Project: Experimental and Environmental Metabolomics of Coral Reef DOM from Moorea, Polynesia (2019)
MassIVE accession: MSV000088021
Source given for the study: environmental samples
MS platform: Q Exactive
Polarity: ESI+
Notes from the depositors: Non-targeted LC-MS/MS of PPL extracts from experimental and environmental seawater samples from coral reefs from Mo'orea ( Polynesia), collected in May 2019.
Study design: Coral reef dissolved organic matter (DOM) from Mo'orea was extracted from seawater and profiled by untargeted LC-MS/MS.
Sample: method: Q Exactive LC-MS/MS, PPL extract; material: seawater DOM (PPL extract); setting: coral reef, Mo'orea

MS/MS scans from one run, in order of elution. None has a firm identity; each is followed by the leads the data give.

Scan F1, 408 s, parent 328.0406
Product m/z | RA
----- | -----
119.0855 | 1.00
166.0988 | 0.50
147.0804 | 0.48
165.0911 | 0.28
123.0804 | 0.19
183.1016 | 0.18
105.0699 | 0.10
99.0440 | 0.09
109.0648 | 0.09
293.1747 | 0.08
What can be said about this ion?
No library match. Candidate ion formulas, none certain: C14H15ClNO4S+, score 0.35. By mass alone: 119.0855 C9H11+, 109.0648 C7H9O+, 105.0699 C8H9+, 99.0440 C5H7O2+.

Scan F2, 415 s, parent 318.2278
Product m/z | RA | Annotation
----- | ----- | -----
251.1643 | 1.00 | C15H23O3+ (loss of CH9NO2)
233.1538 | 0.37 | C15H21O2+ (loss of CH11NO3)
125.0962 | 0.32 | C8H13O+
99.0441 | 0.29 | C5H7O2+
223.1331 | 0.29 | C13H19O3+ (loss of C3H13NO2)
151.1119 | 0.24 | C10H15O+
111.0805 | 0.23 | C7H11O+
175.1119 | 0.22 | 
123.0805 | 0.20 | 
133.1012 | 0.18 | 
What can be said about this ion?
Ion C16H32NO5+, likely [M+NH4]+ of C16H28O5; structure open. Estimated probability 0.90.

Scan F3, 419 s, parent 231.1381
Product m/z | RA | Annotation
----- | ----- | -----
157.0497 | 1.00 | 
173.0962 | 0.70 | C12H13O+ (loss of C3H6O)
231.1385 | 0.48 | C15H19O2+ precursor
133.0496 | 0.47 | 
129.0183 | 0.27 | 
213.1276 | 0.27 | C15H17O+ (loss of H2O)
99.0441 | 0.26 | C5H7O2+
105.0183 | 0.24 | 
147.1169 | 0.23 | C11H15+ (loss of C4H4O2)
171.1169 | 0.21 | C13H15+ (loss of C2H4O2)
Identity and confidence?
The ion is C15H19O2+. Estimated probability 0.91.

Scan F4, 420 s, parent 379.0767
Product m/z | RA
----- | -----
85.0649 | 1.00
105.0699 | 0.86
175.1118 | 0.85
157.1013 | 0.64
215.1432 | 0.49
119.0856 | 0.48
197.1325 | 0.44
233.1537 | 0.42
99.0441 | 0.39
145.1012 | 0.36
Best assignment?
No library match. No confident formula. By mass alone: 157.1013 C12H13+, 119.0856 C9H11+, 105.0699 C8H9+, 99.0441 C5H7O2+, 85.0649 C5H9O+.

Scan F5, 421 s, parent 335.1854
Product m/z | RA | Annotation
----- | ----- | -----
335.1836 | 1.00 | C19H27O5+ precursor
277.1435 | 0.66 | C16H21O4+ (loss of C3H6O)
151.0754 | 0.35 | C9H11O2+
123.0804 | 0.33 | 
317.1747 | 0.32 | C19H25O4+ (loss of H2O)
99.0441 | 0.32 | C5H7O2+
149.0962 | 0.30 | 
135.0805 | 0.29 | 
107.0856 | 0.29 | C8H11+
109.0649 | 0.28 | C7H9O+
Which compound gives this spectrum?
The ion is C19H27O5+. This scan alone may not settle the call. Estimated probability 0.95.

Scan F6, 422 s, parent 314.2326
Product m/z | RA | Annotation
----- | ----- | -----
261.1489 | 1.00 | 
279.1608 | 0.73 | 
95.0856 | 0.63 | C7H11+
179.1068 | 0.62 | 
239.1279 | 0.43 | 
297.1696 | 0.42 | 
125.0598 | 0.39 | C7H9O2+
151.1119 | 0.38 | C10H15O+
167.1068 | 0.34 | C10H15O2+
99.0441 | 0.31 | C5H7O2+
Identity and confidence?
Ion C17H32NO4+, likely [M+NH4]+ of C17H28O4; structure open. This scan alone may not settle the call. Estimated probability 0.86.

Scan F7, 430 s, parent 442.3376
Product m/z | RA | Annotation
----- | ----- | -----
117.0910 | 1.00 | C6H13O2+
175.1330 | 0.41 | C9H19O3+
99.0441 | 0.14 | C5H7O2+
233.1748 | 0.14 | C12H25O4+
425.3108 | 0.11 | C21H45O8+ (loss of NH3)
115.0754 | 0.10 | C6H11O2+
183.1017 | 0.07 | C10H15O3+
251.1857 | 0.06 | C12H27O5+
167.1068 | 0.06 | C10H15O2+
99.0805 | 0.05 | C6H11O+
What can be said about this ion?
Likely PPG (7), CC(O)COC(C)COC(C)COC(C)COC(C)COC(C)COC(C)CO or a close isomer (C21H44O8, [M+NH4]+). Estimated probability 0.79.
Structure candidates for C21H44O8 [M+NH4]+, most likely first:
PPG (7), CC(O)COC(C)COC(C)COC(C)COC(C)COC(C)COC(C)CO 0.44
OCCCOCCCOCCCOCCCOCCCOCCCOCCCO 0.10
CC(O)COCC(C)OCC(C)OCC(C)OCC(C)OCC(C)OCC(C)O 0.07
not listed 0.39

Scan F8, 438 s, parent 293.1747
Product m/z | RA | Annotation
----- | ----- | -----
258.1239 | 1.00 | 
275.1654 | 0.92 | 
99.0441 | 0.89 | C5H7O2+
293.1750 | 0.89 | C17H25O4+ precursor
109.0649 | 0.81 | C7H9O+
175.1118 | 0.79 | C12H15O+
111.0805 | 0.75 | C7H11O+
135.0804 | 0.70 | 
123.0805 | 0.68 | 
217.1226 | 0.62 | C14H17O2+ (loss of C3H8O2)
What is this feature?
The ion is C17H25O4+. Estimated probability 0.99.

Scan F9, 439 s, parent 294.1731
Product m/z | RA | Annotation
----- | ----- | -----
200.1644 | 1.00 | C11H22NO2+ (loss of C2H6O2S)
121.0317 | 0.55 | C4H9O2S+
156.1383 | 0.27 | C9H18NO+
144.1019 | 0.08 | C7H14NO2+
130.1590 | 0.06 | C8H20N+
77.0057 | 0.04 | C2H5OS+
174.1488 | 0.04 | C9H20NO2+
What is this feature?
Ion C13H28NO4S+, likely [M+H]+ of C13H27NO4S; structure open. Estimated probability 0.85.

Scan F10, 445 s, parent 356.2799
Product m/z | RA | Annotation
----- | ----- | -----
356.2799 | 1.00 | C20H38NO4+ precursor
123.1168 | 0.25 | C9H15+
140.1434 | 0.15 | C9H18N+
81.0701 | 0.13 | C6H9+
321.1699 | 0.07 | 
133.1013 | 0.06 | 
84.0809 | 0.06 | C5H10N+
339.1808 | 0.05 | 
93.0699 | 0.05 | C7H9+
95.0856 | 0.04 | C7H11+
Which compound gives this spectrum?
Tentative composition C20H38NO4+. Estimated probability 0.71.

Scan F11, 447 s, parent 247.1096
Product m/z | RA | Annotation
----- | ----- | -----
193.1223 | 1.00 | C12H17O2+ (loss of CH3K)
135.0804 | 0.44 | 
133.1012 | 0.43 | 
99.0441 | 0.33 | C5H7O2+
175.1118 | 0.28 | C12H15O+ (loss of CH5KO)
93.0699 | 0.25 | C7H9+
151.1118 | 0.21 | C10H15O+ (loss of C3H5KO)
95.0855 | 0.18 | C7H11+
124.0870 | 0.17 | 
107.0856 | 0.16 | C8H11+
Identity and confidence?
Tentative composition C13H20KO2+. This ion alone may not settle the call. Estimated probability 0.81.

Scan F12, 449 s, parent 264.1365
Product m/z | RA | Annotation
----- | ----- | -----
193.1223 | 1.00 | C12H17O2+ (loss of CH6KN)
247.1096 | 0.49 | C13H20KO2+ (loss of NH3)
229.0991 | 0.38 | C13H18KO+ (loss of H2O + NH3)
133.1012 | 0.23 | 
175.1118 | 0.21 | C12H15O+ (loss of CH8KNO)
135.0804 | 0.21 | 
99.0441 | 0.19 | C5H7O2+
211.1328 | 0.15 | 
151.1117 | 0.13 | C10H15O+
93.0699 | 0.09 | C7H9+
Identity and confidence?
Tentative composition C13H23KNO2+. This ion alone may not settle the call. Estimated probability 0.83.

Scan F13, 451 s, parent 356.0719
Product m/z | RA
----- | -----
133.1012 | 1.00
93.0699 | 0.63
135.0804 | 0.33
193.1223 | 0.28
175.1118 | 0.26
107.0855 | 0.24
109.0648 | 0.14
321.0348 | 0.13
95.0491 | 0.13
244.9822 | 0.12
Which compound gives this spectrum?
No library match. Candidate ion formulas, none certain: C16H19ClNO4S+, score 0.44. Precursor loses H2O + NH3 to 321.0348. By mass alone: 109.0648 C7H9O+, 107.0855 C8H11+, 95.0491 C6H7O+, 93.0699 C7H9+.

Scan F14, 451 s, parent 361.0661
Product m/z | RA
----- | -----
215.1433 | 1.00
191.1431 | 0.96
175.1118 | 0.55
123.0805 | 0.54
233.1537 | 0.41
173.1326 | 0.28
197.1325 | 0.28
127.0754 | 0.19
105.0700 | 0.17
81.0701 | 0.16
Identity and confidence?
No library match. No confident formula. By mass alone: 127.0754 C7H11O2+, 105.0700 C8H9+, 81.0701 C6H9+.

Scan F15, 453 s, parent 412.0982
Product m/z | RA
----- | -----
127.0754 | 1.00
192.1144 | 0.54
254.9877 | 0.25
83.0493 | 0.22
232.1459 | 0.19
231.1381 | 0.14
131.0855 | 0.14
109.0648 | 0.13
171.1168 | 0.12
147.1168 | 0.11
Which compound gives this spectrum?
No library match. Candidate ion formulas, none certain: C12H24NNaO11P+, score 0.18; C19H23ClNO5S+, score 0.10. By mass alone: 171.1168 C13H15+, 147.1168 C11H15+, 131.0855 C10H11+, 127.0754 C7H11O2+, 109.0648 C7H9O+, 83.0493 C5H7O+.

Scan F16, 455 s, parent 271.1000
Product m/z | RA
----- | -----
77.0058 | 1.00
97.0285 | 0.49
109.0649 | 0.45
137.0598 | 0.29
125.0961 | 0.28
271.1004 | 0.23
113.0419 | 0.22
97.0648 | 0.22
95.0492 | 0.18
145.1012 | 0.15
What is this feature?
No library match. Candidate ion formulas, none certain: C13H19O4S+, score 0.87. Top candidate: [M+H]+ of C13H18O4S. Under C13H19O4S+: assigned ions: 137.0598 C8H9O2+, 125.0961 C8H13O+, 113.0419 C6H9S+, 109.0649 C7H9O+, 97.0648 C6H9O+, 97.0285 C5H5O2+, 95.0492 C6H7O+, 77.0058 C2H5OS+.

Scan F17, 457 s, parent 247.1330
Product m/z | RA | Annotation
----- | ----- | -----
124.0870 | 1.00 | 
137.0598 | 0.70 | C8H9O2+
247.1333 | 0.69 | C15H19O3+ precursor
109.0649 | 0.53 | C7H9O+
179.0891 | 0.43 | 
229.1224 | 0.41 | C15H17O2+ (loss of H2O)
93.0700 | 0.40 | C7H9+
187.1120 | 0.38 | C13H15O+ (loss of C2H4O2)
123.0442 | 0.37 | C7H7O2+
189.0912 | 0.37 | C12H13O2+ (loss of C3H6O)
Annotation?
The ion is C15H19O3+. Estimated probability 1.00.

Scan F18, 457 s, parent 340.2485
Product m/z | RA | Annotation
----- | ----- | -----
109.0649 | 1.00 | C7H9O+
305.1748 | 0.63 | 
237.1488 | 0.47 | C14H21O3+
165.0912 | 0.43 | C10H13O2+
323.1850 | 0.38 | 
183.1018 | 0.37 | C10H15O3+
287.1642 | 0.35 | 
149.0962 | 0.33 | 
167.1068 | 0.31 | C10H15O2+
107.0856 | 0.27 | C8H11+
Best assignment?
Ion C19H34NO4+, likely [M+NH4]+ of C19H30O4; structure open. Estimated probability 0.88.

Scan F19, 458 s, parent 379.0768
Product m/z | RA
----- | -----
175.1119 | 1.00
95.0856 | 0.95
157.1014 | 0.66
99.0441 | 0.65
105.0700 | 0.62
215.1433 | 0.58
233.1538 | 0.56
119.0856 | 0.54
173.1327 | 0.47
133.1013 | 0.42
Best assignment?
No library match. Candidate ion formulas, none certain: C19H20ClO4S+, score 0.11. By mass alone: 173.1327 C13H17+, 157.1014 C12H13+, 119.0856 C9H11+, 105.0700 C8H9+, 99.0441 C5H7O2+, 95.0856 C7H11+.

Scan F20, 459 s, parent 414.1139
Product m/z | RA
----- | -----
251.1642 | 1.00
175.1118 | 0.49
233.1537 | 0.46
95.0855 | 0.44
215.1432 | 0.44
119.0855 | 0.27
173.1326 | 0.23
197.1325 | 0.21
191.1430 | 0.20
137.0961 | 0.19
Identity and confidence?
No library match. Candidate ion formulas, none certain: C19H25ClNO5S+, score 0.12. By mass alone: 173.1326 C13H17+, 137.0961 C9H13O+, 119.0855 C9H11+, 95.0855 C7H11+.

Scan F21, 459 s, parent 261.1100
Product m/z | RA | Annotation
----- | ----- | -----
261.1099 | 1.00 | C13H18NaO4+ precursor
99.0441 | 0.28 | C5H7O2+
143.0704 | 0.21 | C7H11O3+
89.0598 | 0.04 | C4H9O2+
161.1326 | 0.02 | 
119.0856 | 0.02 | C9H11+
203.1433 | 0.02 | 
145.1013 | 0.02 | 
185.1324 | 0.02 | 
243.1382 | 0.02 | 
Which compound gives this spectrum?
Ion C13H18NaO4+, likely [M+Na]+ of C13H18O4; structure open. Estimated probability 0.80.

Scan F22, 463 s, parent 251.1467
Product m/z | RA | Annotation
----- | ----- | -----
159.1169 | 1.00 | C12H15+ (loss of C3H8OS)
201.1638 | 0.55 | C15H21+ (loss of H2OS)
173.1326 | 0.48 | C13H17+ (loss of C2H6OS)
109.0648 | 0.38 | C7H9O+
145.1012 | 0.37 | 
147.1169 | 0.32 | C11H15+
133.1012 | 0.32 | 
233.1537 | 0.30 | 
202.1716 | 0.28 | C15H22+•
99.0441 | 0.26 | 
What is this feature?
Tentative composition C15H23OS+. This ion alone may not settle the call. Estimated probability 0.82.

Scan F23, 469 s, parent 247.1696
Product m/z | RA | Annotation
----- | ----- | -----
124.0870 | 1.00 | 
247.1696 | 0.83 | C16H23O2+ precursor
189.0911 | 0.75 | C12H13O2+ (loss of C4H10)
123.0441 | 0.58 | C7H7O2+
119.0856 | 0.45 | C9H11+
187.1119 | 0.45 | C13H15O+ (loss of C3H8O)
229.1227 | 0.42 | 
145.1013 | 0.37 | 
147.1169 | 0.36 | C11H15+
229.1586 | 0.34 | C16H21O+ (loss of H2O)
What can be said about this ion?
The ion is C16H23O2+. Estimated probability 0.99.

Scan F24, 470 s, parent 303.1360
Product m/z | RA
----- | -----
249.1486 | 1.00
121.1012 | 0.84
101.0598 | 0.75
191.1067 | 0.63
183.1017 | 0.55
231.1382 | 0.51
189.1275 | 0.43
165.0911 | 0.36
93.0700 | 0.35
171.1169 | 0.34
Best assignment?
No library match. No confident formula. By mass alone: 171.1169 C13H15+, 165.0911 C10H13O2+, 101.0598 C5H9O2+, 93.0700 C7H9+.

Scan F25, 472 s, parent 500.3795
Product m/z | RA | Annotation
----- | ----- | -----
117.0911 | 1.00 | C6H13O2+
175.1330 | 0.42 | C9H19O3+
233.1748 | 0.14 | C12H25O4+
115.0754 | 0.12 | C6H11O2+
483.3530 | 0.06 | C24H51O9+ (loss of NH3)
99.0442 | 0.06 | C5H7O2+
109.0650 | 0.05 | C7H9O+
167.1068 | 0.05 | C10H15O2+
85.0649 | 0.05 | C5H9O+
99.0805 | 0.05 | C6H11O+
What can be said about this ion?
Likely PPG (8), CC(O)COC(C)COC(C)COC(C)COC(C)COC(C)COC(C)COC(C)CO (C24H50O9, [M+NH4]+). Estimated probability 0.73.
Structure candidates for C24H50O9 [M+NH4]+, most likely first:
PPG (8), CC(O)COC(C)COC(C)COC(C)COC(C)COC(C)COC(C)COC(C)CO 0.73
OCCCOCCCOCCCOCCCOCCCOCCCOCCCOCCCO 0.05
CC(O)COC(C)COC(C)COC(C)COCC(C)OCC(C)OCC(C)OCC(C)O 0.04
not listed 0.18

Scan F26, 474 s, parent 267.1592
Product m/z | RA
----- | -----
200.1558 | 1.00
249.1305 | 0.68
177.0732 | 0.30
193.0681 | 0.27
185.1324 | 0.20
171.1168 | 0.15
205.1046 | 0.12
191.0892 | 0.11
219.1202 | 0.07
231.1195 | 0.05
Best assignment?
The ion is C15H23O4+. This ion alone may not settle the call. Much of the strong signal is not assigned to this ion.

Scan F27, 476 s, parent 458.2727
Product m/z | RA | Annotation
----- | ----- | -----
249.1310 | 1.00 | C15H21OS+
200.1560 | 0.56 | C15H20+•
192.1384 | 0.24 | C12H18NO+
267.1414 | 0.15 | C15H23O2S+
193.0683 | 0.15 | C11H13OS+
177.0734 | 0.10 | C11H13S+
205.1047 | 0.07 | C13H17S+
119.0492 | 0.07 | C8H7O+
219.1204 | 0.06 | C14H19S+
191.0891 | 0.06 | C12H15S+
Identity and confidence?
Tentative composition C27H40NO3S+. Estimated probability 0.73.

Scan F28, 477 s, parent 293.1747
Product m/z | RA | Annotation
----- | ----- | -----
200.1363 | 1.00 | 
217.1046 | 0.96 | 
99.0441 | 0.69 | C5H7O2+
275.1644 | 0.47 | C17H23O3+ (loss of H2O)
109.0649 | 0.45 | C7H9O+
123.0805 | 0.42 | 
135.0805 | 0.42 | 
107.0855 | 0.38 | C8H11+
165.0911 | 0.37 | C10H13O2+
111.0805 | 0.36 | C7H11O+
Which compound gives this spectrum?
The ion is C17H25O4+. Estimated probability 0.99.

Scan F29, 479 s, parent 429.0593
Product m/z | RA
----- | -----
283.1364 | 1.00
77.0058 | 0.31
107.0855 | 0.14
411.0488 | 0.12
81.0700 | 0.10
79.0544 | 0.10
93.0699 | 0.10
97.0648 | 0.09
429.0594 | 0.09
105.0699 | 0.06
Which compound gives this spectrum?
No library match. Candidate ion formulas, none certain: C22H19Cl2N2OS+, score 0.39. Precursor loses H2O to 411.0488. By mass alone: 107.0855 C8H11+, 105.0699 C8H9+, 97.0648 C6H9O+, 93.0699 C7H9+, 81.0700 C6H9+, 79.0544 C6H7+.

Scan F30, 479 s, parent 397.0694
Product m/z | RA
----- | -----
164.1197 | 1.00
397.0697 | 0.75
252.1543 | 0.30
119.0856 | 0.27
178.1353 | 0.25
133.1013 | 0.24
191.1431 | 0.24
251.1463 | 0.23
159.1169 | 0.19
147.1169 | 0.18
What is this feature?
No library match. No confident formula. By mass alone: 159.1169 C12H15+, 147.1169 C11H15+, 119.0856 C9H11+.
